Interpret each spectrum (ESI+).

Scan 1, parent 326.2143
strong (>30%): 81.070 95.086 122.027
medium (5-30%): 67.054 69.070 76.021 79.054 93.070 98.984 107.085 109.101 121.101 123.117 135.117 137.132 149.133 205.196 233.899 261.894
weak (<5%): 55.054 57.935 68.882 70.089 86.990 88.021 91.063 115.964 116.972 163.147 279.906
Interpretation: [M+H]+ of C18H31NO2S, probably S-farnesylcysteine, CC(C)=CCCC(C)=CCCC(C)=CCSCC(N)C(=O)O. Likely class: Prenol lipids. (p = 0.70). tR 6.4 min.
Chance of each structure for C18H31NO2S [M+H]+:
- S-farnesylcysteine, CC(C)=CCCC(C)=CCCC(C)=CCSCC(N)C(=O)O (0.70)
- CC(C)=CCCC(C)=CCCC(C)=CCNC(CS)C(=O)O (0.08)
- none of these (0.22)
Peaks:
- m/z 67.054 C5H7+
- m/z 69.070 C5H9+
- m/z 76.021 C2H6NS+
- m/z 79.054 C6H7+
- m/z 81.070 C6H9+
- m/z 88.021 C3H6NS+
- m/z 93.070 C7H9+
- m/z 95.086 C7H11+
- m/z 107.085 C8H11+
- m/z 109.101 C8H13+
- m/z 121.101 C9H13+
- m/z 122.027 C3H8NO2S+
- m/z 123.117 C9H15+
- m/z 135.117 C10H15+
- m/z 137.132 C10H17+
- m/z 149.133 C11H17+
- m/z 205.196 C15H25+

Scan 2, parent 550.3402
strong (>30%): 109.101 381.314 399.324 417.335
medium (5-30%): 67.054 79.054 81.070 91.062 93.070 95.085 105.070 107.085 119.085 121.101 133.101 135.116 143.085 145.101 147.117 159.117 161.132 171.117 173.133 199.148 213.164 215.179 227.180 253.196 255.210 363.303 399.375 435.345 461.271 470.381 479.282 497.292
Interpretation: The ion is C27H52NO8S+. tR 6.4 min.

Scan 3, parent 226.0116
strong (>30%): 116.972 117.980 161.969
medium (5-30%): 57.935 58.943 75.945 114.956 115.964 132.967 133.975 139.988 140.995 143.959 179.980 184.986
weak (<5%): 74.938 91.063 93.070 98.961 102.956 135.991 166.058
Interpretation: Reads as inorganic or metal-containing ion. (p = 0.80). tR 6.4 min.

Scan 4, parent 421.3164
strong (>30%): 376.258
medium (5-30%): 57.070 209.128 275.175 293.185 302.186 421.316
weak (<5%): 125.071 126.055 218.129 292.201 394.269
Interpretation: Tentative composition C23H41N4O3+. (p = 0.67). tR 6.5 min.
Peaks:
- m/z 57.070 C4H9+
- m/z 209.128 C11H17N2O2+
- m/z 275.175 C16H23N2O2+
- m/z 292.201 C16H26N3O2+
- m/z 293.185 C16H25N2O3+
- m/z 376.258 C21H34N3O3+ (loss of C2H7N)
- m/z 421.316 precursor

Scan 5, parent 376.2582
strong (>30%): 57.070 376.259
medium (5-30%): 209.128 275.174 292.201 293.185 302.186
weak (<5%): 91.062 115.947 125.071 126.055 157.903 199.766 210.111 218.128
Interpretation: [M+H]+ of C21H33N3O3, probably CC(C)(C)C(=O)Nc1cc(NC(=O)C(C)(C)C)cc(NC(=O)C(C)(C)C)c1. Likely class: Benzene and substituted derivatives. (p = 0.75). tR 6.5 min.
Chance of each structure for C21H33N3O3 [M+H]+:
- CC(C)(C)C(=O)Nc1cc(NC(=O)C(C)(C)C)cc(NC(=O)C(C)(C)C)c1 (0.75)
- none of these (0.25)
Peaks:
- m/z 57.070 C4H9+
- m/z 125.071 C6H9N2O+
- m/z 126.055 C6H8NO2+
- m/z 209.128 C11H17N2O2+
- m/z 218.128 C12H16N3O+
- m/z 292.201 C16H26N3O2+ (loss of C5H8O)
- m/z 293.185 C16H25N2O3+ (loss of C5H9N)
- m/z 302.186 C17H24N3O2+ (loss of C4H10O)
- m/z 376.259 precursor

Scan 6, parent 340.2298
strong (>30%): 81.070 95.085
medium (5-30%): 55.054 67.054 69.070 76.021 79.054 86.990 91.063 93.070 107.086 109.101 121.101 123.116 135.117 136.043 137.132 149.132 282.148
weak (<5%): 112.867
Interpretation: [M+H]+ of C19H33NO2S, probably S-[(2E,6E)-farnesyl]-cysteine methyl ester, COC(=O)C(N)CSCC=C(C)CCC=C(C)CCC=C(C)C. Likely class: Prenol lipids. (p = 0.76). tR 6.5 min.
Chance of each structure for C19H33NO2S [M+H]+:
- S-[(2E,6E)-farnesyl]-cysteine methyl ester, COC(=O)C(N)CSCC=C(C)CCC=C(C)CCC=C(C)C (0.76)
- none of these (0.24)
Peaks:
- m/z 55.054 C4H7+
- m/z 67.054 C5H7+
- m/z 69.070 C5H9+
- m/z 76.021 C2H6NS+
- m/z 79.054 C6H7+
- m/z 81.070 C6H9+
- m/z 86.990 C3H3OS+
- m/z 93.070 C7H9+
- m/z 95.085 C7H11+
- m/z 107.086 C8H11+
- m/z 109.101 C8H13+
- m/z 121.101 C9H13+
- m/z 123.116 C9H15+
- m/z 135.117 C10H15+
- m/z 136.043 C4H10NO2S+
- m/z 137.132 C10H17+
- m/z 149.132 C11H17+

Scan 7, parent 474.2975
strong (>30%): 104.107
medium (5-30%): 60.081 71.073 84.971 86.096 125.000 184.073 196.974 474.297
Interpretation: Tentative composition C24H45NO6P+. (p = 0.74). tR 6.5 min.
Peaks:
- m/z 60.081 C3H10N+
- m/z 86.096 C5H12N+
- m/z 104.107 C5H14NO+
- m/z 125.000 C2H6O4P+
- m/z 184.073 C5H15NO4P+
- m/z 474.297 precursor

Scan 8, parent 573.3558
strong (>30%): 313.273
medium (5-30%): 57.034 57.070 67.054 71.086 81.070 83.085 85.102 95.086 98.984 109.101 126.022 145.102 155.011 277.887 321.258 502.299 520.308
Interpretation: C29H53N2O7S+; most likely C29H49NO7S as [M+NH4]+. No structure assigned. Likely class: Steroids and steroid derivatives. A better scan would help confirm this. (p = 0.87). tR 6.5 min.
Peaks:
- m/z 57.034 C3H5O+
- m/z 57.070 C4H9+
- m/z 67.054 C5H7+
- m/z 71.086 C5H11+
- m/z 81.070 C6H9+
- m/z 83.085 C6H11+
- m/z 85.102 C6H13+
- m/z 95.086 C7H11+
- m/z 109.101 C8H13+
- m/z 126.022 C2H8NO3S+
- m/z 145.102 C11H13+
- m/z 155.011 C2H7N2O4S+
- m/z 313.273 C19H37O3+
- m/z 502.299 C29H44NO4S+ (loss of H9NO3)
- m/z 520.308 C29H46NO5S+ (loss of 2 H2O + NH3)

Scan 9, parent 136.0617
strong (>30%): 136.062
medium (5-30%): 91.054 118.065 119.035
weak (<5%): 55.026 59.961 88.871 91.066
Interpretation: The ion is C5H6N5+. tR 6.5 min.

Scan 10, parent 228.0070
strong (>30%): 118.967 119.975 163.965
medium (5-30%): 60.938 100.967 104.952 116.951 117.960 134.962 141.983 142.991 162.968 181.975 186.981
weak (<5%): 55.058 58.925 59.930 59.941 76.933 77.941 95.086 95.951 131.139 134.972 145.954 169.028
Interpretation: Reads as inorganic or metal-containing ion. (p = 0.80). tR 6.5 min.

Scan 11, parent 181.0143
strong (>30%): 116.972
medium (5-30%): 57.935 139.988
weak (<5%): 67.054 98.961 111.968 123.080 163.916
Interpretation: Reads as inorganic or metal-containing ion. (p = 0.80). tR 6.5 min.

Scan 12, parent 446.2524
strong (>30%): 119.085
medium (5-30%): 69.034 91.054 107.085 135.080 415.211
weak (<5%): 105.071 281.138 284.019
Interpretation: C25H36NO6+; most likely C25H32O6 as [M+NH4]+. No structure assigned. (p = 0.89). tR 6.6 min.
Chance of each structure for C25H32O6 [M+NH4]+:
- Cc1ccc(C2OC(C(O)CO)C3OC(c4ccc(C)c(C)c4)OC(C)C3O2)cc1C (0.13)
- Cc1ccc(C2OC3COC(c4ccc(C(C)C)cc4)OC3C(C(O)CO)O2)cc1C (0.09)
- Cc1ccc(C2OCC3OC(c4ccc(C(C)C)cc4)OC(C(O)CO)C3O2)cc1C (0.05)
- none of these (0.73)
Peaks:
- m/z 69.034 C4H5O+
- m/z 91.054 C7H7+
- m/z 107.085 C8H11+
- m/z 119.085 C9H11+
- m/z 135.080 C9H11O+
- m/z 281.138 C15H21O5+
- m/z 415.211 C24H31O6+ (loss of CH5N)

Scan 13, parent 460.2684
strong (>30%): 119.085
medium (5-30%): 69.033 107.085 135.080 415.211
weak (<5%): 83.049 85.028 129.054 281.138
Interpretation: Tentative composition C26H38NO6+. A better scan would help confirm this. (p = 0.70). tR 6.6 min.
Peaks:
- m/z 69.033 C4H5O+
- m/z 107.085 C8H11+
- m/z 119.085 C9H11+
- m/z 135.080 C9H11O+
- m/z 415.211 C24H31O6+ (loss of C2H7N)

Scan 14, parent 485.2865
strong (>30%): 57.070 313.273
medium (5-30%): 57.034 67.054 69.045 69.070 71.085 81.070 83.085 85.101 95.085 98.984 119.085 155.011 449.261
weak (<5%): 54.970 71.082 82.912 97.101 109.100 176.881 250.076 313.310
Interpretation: A weak lead: LPG 16:0, C22H45O9P, [M+H]+. (p = 0.66). tR 6.7 min.
Peaks:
- m/z 57.034 C3H5O+
- m/z 57.070 C4H9+
- m/z 67.054 C5H7+
- m/z 69.070 C5H9+
- m/z 71.085 C5H11+
- m/z 81.070 C6H9+
- m/z 83.085 C6H11+
- m/z 85.101 C6H13+
- m/z 95.085 C7H11+
- m/z 98.984 H4O4P+
- m/z 109.100 C8H13+
- m/z 119.085 C9H11+
- m/z 155.011 C3H8O5P+
- m/z 313.273 C19H37O3+
- m/z 313.310 C20H41O2+

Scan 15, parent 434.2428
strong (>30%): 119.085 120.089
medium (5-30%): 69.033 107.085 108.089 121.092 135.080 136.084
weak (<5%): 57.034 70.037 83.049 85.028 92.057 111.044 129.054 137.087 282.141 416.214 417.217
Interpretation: Formula candidates: C26H32N3O3+ 0.83. Top candidate: [M+H]+ of C26H31N3O3. If C26H32N3O3+: main product ions: 135.080 C9H11O+, 119.085 C9H11+, 107.085 C8H11+, 69.033 C4H5O+. tR 6.7 min.

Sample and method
Organism or sample type: Mus musculus
MS platform: Q Exactive
This injection: extract: 70% methanol; material: ileum; genotype: Baat knockout
Project: BAAT knockout mouse metabolome
Keywords: Mouse, bile acid, BAAT
Repository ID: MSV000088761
